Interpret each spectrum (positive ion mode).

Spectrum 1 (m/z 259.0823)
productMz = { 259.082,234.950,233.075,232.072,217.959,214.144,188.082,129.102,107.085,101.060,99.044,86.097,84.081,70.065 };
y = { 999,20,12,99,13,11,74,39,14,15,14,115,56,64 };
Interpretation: Ion formula probably C12H11N4O3+. A better scan would help confirm this. It comes off at 117 s.

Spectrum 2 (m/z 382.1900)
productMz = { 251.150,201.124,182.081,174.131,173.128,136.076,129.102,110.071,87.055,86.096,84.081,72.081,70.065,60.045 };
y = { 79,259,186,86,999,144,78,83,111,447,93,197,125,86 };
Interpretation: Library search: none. No confident formula. By mass alone: 87.055 C3H7N2O+, 86.096 C5H12N+, 84.081 C5H10N+, 72.081 C4H10N+, 70.065 C4H8N+, 60.045 C2H6NO+. Often a marker: 86.096 (leucine or isoleucine immonium); isomers are possible. It comes off at 113 s.

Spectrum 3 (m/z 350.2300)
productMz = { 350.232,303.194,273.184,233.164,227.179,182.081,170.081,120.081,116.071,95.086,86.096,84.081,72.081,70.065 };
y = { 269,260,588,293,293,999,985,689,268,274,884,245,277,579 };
label = ["C20H32NO4+ precursor","C19H27O3+","C18H25O2+","","C17H23+","C9H12NO3+","C8H12NO3+","C8H10N+","C5H10NO2+","C7H11+","C5H12N+","C5H10N+","C4H10N+","C4H8N+"]
Interpretation: Ion formula probably C20H32NO4+. It comes off at 124 s.

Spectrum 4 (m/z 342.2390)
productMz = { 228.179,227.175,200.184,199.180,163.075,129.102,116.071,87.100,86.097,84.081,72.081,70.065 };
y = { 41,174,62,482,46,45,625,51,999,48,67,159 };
label = ["","C12H23N2O2+","","C11H23N2O+","C10H11O2+","C6H13N2O+","C5H10NO2+","","C5H12N+","C5H10N+","C4H10N+","C4H8N+"]
Interpretation: Tentatively Ile-Ile-Pro, CCC(C)C(N)C(=O)NC(C(=O)N1CCCC1C(=O)O)C(C)CC or a related isomer (C17H31N3O4, [M+H]+). Likely class: Carboxylic acids and derivatives. It comes off at 118 s.
Candidates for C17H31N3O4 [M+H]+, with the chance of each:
- Ile-Ile-Pro, CCC(C)C(N)C(=O)NC(C(=O)N1CCCC1C(=O)O)C(C)CC, p=0.25
- Ile-Leu-Pro, CCC(C)C(N)C(=O)NC(CC(C)C)C(=O)N1CCCC1C(=O)O, p=0.08
- Leu-Ile-Pro, CCC(C)C(NC(=O)C(N)CC(C)C)C(=O)N1CCCC1C(=O)O, p=0.05
- Leu-Leu-Pro, CC(C)CC(N)C(=O)NC(CC(C)C)C(=O)N1CCCC1C(=O)O, p=0.05
- none of these, p=0.57

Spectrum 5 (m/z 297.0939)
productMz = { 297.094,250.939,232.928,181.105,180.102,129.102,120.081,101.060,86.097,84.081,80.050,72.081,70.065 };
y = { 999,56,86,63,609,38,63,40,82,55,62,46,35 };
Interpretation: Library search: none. Tentative formulas, best first: C10H21N2O4S2+ (71% of fragment height). By mass alone: 120.081 C8H10N+, 86.097 C5H12N+, 84.081 C5H10N+, 80.050 C5H6N+, 72.081 C4H10N+, 70.065 C4H8N+. It comes off at 118 s.

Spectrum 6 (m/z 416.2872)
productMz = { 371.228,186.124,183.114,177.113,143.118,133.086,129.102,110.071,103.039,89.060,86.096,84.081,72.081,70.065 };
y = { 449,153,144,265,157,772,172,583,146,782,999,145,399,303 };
label = ["C16H35O9+","","","C8H17O4+","","C6H13O3+","","","C4H7O3+","C4H9O2+","","","",""]
Interpretation: Ion formula probably C18H42NO9+. A better scan would help confirm this. It comes off at 122 s.

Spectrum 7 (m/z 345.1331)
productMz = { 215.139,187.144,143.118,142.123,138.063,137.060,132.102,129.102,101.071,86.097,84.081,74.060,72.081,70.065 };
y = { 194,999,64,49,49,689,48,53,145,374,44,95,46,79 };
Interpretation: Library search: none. No confident formula. By mass alone: 101.071 C4H9N2O+, 86.097 C5H12N+, 74.060 C3H8NO+, 70.065 C4H8N+. Often a marker: 86.097 (leucine or isoleucine immonium); isomers are possible. It comes off at 128 s.

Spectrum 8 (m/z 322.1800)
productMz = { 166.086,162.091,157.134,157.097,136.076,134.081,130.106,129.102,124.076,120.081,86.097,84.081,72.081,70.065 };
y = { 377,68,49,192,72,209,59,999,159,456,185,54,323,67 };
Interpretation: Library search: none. Tentative formulas, best first: C13H28N3O4S+ (97% of fragment height). By mass alone: 134.081 C5H12NO3+, 120.081 C8H10N+, 86.097 C5H12N+, 84.081 C5H10N+, 72.081 C4H10N+, 70.065 C4H8N+. Often a marker: 120.081 (phenylalanine immonium), 86.097 (leucine or isoleucine immonium); isomers are possible. It comes off at 127 s.

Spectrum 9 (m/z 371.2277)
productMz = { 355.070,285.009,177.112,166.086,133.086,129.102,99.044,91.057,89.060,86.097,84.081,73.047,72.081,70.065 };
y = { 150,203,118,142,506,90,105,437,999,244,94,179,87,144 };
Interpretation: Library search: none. No confident formula. By mass alone: 89.060 C4H9O2+, 86.097 C5H12N+, 84.081 C5H10N+, 72.081 C4H10N+, 70.065 C4H8N+. Often a marker: 89.060 (polyethylene glycol unit), 86.097 (leucine or isoleucine immonium); isomers are possible. It comes off at 123 s.

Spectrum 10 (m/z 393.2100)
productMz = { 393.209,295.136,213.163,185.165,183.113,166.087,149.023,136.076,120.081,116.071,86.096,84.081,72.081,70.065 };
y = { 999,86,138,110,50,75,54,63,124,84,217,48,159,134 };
label = ["C17H30N4NaO5+ precursor","C11H20N4NaO4+","","C10H21N2O+","C9H15N2O2+","C9H12NO2+","C8H5O3+","C8H10NO+","C8H10N+","C5H10NO2+","C5H12N+","C5H10N+","C4H10N+","C4H8N+"]
Interpretation: Ion formula probably C17H30N4NaO5+. This spectrum alone may not be enough to confirm it. It comes off at 122 s.

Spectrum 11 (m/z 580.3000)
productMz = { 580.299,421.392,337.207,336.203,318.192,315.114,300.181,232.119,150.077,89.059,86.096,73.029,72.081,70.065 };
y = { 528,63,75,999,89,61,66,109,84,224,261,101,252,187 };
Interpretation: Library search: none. No confident formula. By mass alone: 89.059 C4H9O2+, 86.096 C5H12N+, 73.029 C3H5O2+, 72.081 C4H10N+, 70.065 C4H8N+. Often a marker: 89.059 (polyethylene glycol unit), 86.096 (leucine or isoleucine immonium), 70.065 (proline immonium); isomers are possible. It comes off at 125 s.

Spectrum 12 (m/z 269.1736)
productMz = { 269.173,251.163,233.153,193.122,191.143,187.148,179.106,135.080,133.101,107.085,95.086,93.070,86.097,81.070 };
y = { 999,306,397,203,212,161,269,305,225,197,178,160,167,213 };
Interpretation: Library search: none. No confident formula. Mass differences fit H2O to 251.163, 2 H2O to 233.153. By mass alone: 133.101 C10H13+, 107.085 C8H11+, 95.086 C7H11+, 93.070 C7H9+, 86.097 C5H12N+, 81.070 C6H9+. Often a marker: 86.097 (leucine or isoleucine immonium); isomers are possible. It comes off at 120 s.

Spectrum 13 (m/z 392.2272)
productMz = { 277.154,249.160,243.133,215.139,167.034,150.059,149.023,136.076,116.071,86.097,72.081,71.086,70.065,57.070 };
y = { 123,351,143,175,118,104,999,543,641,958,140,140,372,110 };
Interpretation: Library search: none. No confident formula. By mass alone: 116.071 C5H10NO2+, 86.097 C5H12N+, 72.081 C4H10N+, 71.086 C5H11+, 70.065 C4H8N+, 57.070 C4H9+. Often a marker: 86.097 (leucine or isoleucine immonium), 70.065 (proline immonium); isomers are possible. It comes off at 114 s.

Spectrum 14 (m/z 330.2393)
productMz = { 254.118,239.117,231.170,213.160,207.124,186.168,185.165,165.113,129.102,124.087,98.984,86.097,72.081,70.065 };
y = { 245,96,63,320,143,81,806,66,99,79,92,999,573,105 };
label = ["","","C11H23N2O3+","C11H21N2O2+","","","C10H21N2O+","","C6H13N2O+","C6H10N3+","","C5H12N+","C4H10N+","C4H8N+"]
Interpretation: C16H32N3O4+; most likely C16H31N3O4 as [M+H]+. No structure assigned. It comes off at 117 s.
Candidates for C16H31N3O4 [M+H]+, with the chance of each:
- Leu-Val-Val, CC(C)CC(N)C(=O)NC(C(=O)NC(C(=O)O)C(C)C)C(C)C, p=0.11
- Ile-Val-Val, CCC(C)C(N)C(=O)NC(C(=O)NC(C(=O)O)C(C)C)C(C)C, p=0.05
- Val-Ile-Val, CCC(C)C(NC(=O)C(N)C(C)C)C(=O)NC(C(=O)O)C(C)C, p=0.05
- Val-Leu-Val, CC(C)CC(NC(=O)C(N)C(C)C)C(=O)NC(C(=O)O)C(C)C, p=0.03
- none of these, p=0.76

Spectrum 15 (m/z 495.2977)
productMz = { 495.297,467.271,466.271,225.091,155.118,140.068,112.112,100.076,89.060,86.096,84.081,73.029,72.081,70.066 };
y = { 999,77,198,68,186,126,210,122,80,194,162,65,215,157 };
label = ["C28H39N4O4+ precursor","","C27H36N3O4+","C15H13O2+","C8H15N2O+","","C7H14N+","C5H10NO+","","C5H12N+","C5H10N+","C3H5O2+","C4H10N+","C4H8N+"]
Interpretation: C28H39N4O4+; most likely C28H38N4O4 as [M+H]+. No structure assigned. It comes off at 124 s.
Candidates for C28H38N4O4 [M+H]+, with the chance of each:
- O=C1CC2NCCCNCCCCN(CCCN1)C(=O)CCc1ccc(O)c(c1)Oc1ccc2cc1 (in silico), p=0.13
- O=C1CC(c2ccc(O)cc2)NCCCNCCCCN(C(=O)C=Cc2ccc(O)cc2)CCCN1, p=0.03
- none of these, p=0.84

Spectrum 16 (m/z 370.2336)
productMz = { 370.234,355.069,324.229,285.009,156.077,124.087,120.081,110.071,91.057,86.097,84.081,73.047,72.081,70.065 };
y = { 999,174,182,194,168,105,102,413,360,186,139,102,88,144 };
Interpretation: Reads as siloxane background ion. It comes off at 127 s.

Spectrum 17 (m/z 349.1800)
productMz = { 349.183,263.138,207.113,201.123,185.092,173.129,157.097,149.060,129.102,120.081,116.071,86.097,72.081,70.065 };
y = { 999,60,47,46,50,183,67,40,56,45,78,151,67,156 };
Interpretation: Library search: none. No confident formula. By mass alone: 120.081 C8H10N+, 116.071 C5H10NO2+, 86.097 C5H12N+, 72.081 C4H10N+, 70.065 C4H8N+. Often a marker: 120.081 (phenylalanine immonium), 86.097 (leucine or isoleucine immonium), 70.065 (proline immonium); isomers are possible. It comes off at 113 s.

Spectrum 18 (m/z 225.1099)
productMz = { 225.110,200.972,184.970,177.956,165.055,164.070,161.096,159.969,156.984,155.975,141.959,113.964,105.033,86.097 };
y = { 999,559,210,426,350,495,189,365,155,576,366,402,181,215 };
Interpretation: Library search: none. No confident formula. By mass alone: 86.097 C5H12N+. Often a marker: 86.097 (leucine or isoleucine immonium); isomers are possible. It comes off at 120 s.

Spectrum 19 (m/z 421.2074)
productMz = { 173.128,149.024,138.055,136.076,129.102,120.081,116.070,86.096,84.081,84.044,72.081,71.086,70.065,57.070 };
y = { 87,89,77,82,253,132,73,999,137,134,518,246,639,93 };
label = ["C8H17N2O2+","C8H5O3+","C7H8NO2+","C8H10NO+","C6H13N2O+","C8H10N+","C5H10NO2+","C5H12N+","C5H10N+","C4H6NO+","C4H10N+","C5H11+","C4H8N+","C4H9+"]
Interpretation: Ion formula probably C18H30N4NaO6+. This ion alone may not settle the call. It comes off at 120 s.

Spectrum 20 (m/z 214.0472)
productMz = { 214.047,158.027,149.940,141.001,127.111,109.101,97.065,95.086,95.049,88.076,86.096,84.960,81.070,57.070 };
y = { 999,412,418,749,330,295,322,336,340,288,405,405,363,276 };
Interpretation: Ion formula probably C10H9NNaO3+. A better scan would help confirm this. Much of the strong signal is not assigned to this ion. It comes off at 123 s.

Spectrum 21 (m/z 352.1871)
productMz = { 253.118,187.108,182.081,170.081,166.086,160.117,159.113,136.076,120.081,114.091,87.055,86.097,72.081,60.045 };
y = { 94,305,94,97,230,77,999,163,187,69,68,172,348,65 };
label = ["C12H17N2O4+","C8H15N2O3+","C9H12NO3+","C8H12NO3+","C9H12NO2+","","C7H15N2O2+","C8H10NO+","C8H10N+","C6H12NO+","C3H7N2O+","C5H12N+","C4H10N+","C2H6NO+"]
Interpretation: Tentatively Val-Ser-Phe, CC(C)C(N)C(=O)NC(CO)C(=O)NC(Cc1ccccc1)C(=O)O or a related isomer (C17H25N3O5, [M+H]+). It comes off at 125 s.
Candidates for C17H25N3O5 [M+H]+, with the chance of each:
- Val-Ser-Phe, CC(C)C(N)C(=O)NC(CO)C(=O)NC(Cc1ccccc1)C(=O)O, p=0.69
- Ser-Val-Phe, CC(C)C(NC(=O)C(N)CO)C(=O)NC(Cc1ccccc1)C(=O)O, p=0.04
- none of these, p=0.27

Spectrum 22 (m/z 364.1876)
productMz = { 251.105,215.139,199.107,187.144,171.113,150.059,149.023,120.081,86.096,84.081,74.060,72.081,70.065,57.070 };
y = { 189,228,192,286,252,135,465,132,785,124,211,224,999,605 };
label = ["C9H19N2O4S+","C10H19N2O3+","C9H15N2O3+","C9H19N2O2+","C8H15N2O2+","C5H12NO2S+","C8H5O3+","C8H10N+","C5H12N+","C5H10N+","C3H8NO+","C4H10N+","C4H8N+","C4H9+"]
Interpretation: Ion formula probably C15H30N3O5S+. It comes off at 112 s.
Candidates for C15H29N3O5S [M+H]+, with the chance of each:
- Ile-Thr-Met, CCC(C)C(N)C(=O)NC(C(=O)NC(CCSC)C(=O)O)C(C)O, p=0.25
- Leu-Thr-Met, CSCCC(NC(=O)C(NC(=O)C(N)CC(C)C)C(C)O)C(=O)O, p=0.05
- none of these, p=0.70

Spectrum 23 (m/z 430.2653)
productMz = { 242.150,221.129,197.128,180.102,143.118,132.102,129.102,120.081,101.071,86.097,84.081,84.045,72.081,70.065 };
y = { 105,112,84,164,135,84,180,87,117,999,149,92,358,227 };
label = ["C11H20N3O3+","C12H17N2O2+","C10H17N2O2+","C10H14NO2+","C7H15N2O+","C6H14NO2+","C6H13N2O+","C8H10N+","C4H9N2O+","C5H12N+","C5H10N+","C4H6NO+","C4H10N+","C4H8N+"]
Interpretation: Ion formula probably C19H36N5O6+. It comes off at 124 s.

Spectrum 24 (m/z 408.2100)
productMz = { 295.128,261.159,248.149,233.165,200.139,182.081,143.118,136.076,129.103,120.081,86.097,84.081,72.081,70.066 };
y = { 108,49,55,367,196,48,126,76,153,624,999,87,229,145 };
label = ["C14H19N2O5+","C15H21N2O2+","C11H22NO5+","C14H21N2O+","C9H18N3O2+","C9H12NO3+","C7H15N2O+","C8H10NO+","C6H13N2O+","C8H10N+","C5H12N+","C5H10N+","C4H10N+","C4H8N+"]
Interpretation: Tentatively Leu-Phe-Glu, CC(C)CC(N)C(=O)NC(Cc1ccccc1)C(=O)NC(CCC(=O)O)C(=O)O or a related isomer (C20H29N3O6, [M+H]+). It comes off at 114 s.
Candidates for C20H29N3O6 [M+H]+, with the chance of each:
- Ile-Phe-Glu, CCC(C)C(N)C(=O)NC(Cc1ccccc1)C(=O)NC(CCC(=O)O)C(=O)O, p=0.17
- Leu-Phe-Glu, CC(C)CC(N)C(=O)NC(Cc1ccccc1)C(=O)NC(CCC(=O)O)C(=O)O, p=0.12
- none of these, p=0.71

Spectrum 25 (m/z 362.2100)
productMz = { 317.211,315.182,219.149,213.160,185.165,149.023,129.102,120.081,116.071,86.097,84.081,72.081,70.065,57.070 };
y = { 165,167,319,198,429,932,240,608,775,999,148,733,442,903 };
label = ["C18H27N3O2+•","","C13H19N2O+","C11H21N2O2+","C10H21N2O+","C8H5O3+","C6H13N2O+","C8H10N+","C5H10NO2+","C5H12N+","C5H10N+","C4H10N+","C4H8N+","C4H9+"]
Interpretation: Tentatively Val-Phe-Pro, CC(C)C(N)C(=O)NC(Cc1ccccc1)C(=O)N1CCCC1C(=O)O or a related isomer (C19H27N3O4, [M+H]+). It comes off at 126 s.
Candidates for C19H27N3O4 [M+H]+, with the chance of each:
- Val-Phe-Pro, CC(C)C(N)C(=O)NC(Cc1ccccc1)C(=O)N1CCCC1C(=O)O, p=0.43
- none of these, p=0.57

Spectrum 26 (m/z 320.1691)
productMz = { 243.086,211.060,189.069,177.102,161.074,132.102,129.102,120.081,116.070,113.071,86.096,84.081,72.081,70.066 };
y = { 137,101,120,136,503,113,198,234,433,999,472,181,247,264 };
label = ["C11H15O6+","","","","","C6H14NO2+","","C8H10N+","C5H10NO2+","","C5H12N+","C5H10N+","C4H10N+","C4H8N+"]
Interpretation: Ion formula probably C14H26NO7+. This ion alone may not settle the call. It comes off at 119 s.

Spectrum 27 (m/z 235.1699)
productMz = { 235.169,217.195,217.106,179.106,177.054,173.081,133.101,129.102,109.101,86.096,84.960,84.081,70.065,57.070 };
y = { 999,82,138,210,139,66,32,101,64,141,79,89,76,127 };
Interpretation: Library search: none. No confident formula. Mass differences fit C4H8 to 179.106. By mass alone: 133.101 C10H13+, 109.101 C8H13+, 86.096 C5H12N+, 84.081 C5H10N+, 70.065 C4H8N+, 57.070 C4H9+. Often a marker: 86.096 (leucine or isoleucine immonium), 84.081 (lysine or pipecolate immonium), 70.065 (proline immonium); isomers are possible. It comes off at 125 s.

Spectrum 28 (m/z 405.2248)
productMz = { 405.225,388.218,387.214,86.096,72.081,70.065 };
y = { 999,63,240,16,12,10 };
label = ["C21H34NaO6+ precursor","","C21H32NaO5+","","",""]
Interpretation: Ion formula probably C21H34NaO6+. This ion alone may not settle the call. It comes off at 119 s.

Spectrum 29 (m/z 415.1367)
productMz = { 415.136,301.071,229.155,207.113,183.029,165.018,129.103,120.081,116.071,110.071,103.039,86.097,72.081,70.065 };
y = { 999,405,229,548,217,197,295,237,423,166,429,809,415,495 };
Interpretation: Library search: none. No confident formula. By mass alone: 120.081 C8H10N+, 116.071 C5H10NO2+, 103.039 C4H7O3+, 86.097 C5H12N+, 72.081 C4H10N+, 70.065 C4H8N+. Often a marker: 120.081 (phenylalanine immonium), 86.097 (leucine or isoleucine immonium), 70.065 (proline immonium); isomers are possible. It comes off at 126 s.

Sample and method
Species: Rattus norvegicus
Instrument: Q Exactive
Study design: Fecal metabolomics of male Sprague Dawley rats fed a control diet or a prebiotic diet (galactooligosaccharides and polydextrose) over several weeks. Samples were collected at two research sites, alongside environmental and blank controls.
Material: feces
Project: ONR RatStudy
MassIVE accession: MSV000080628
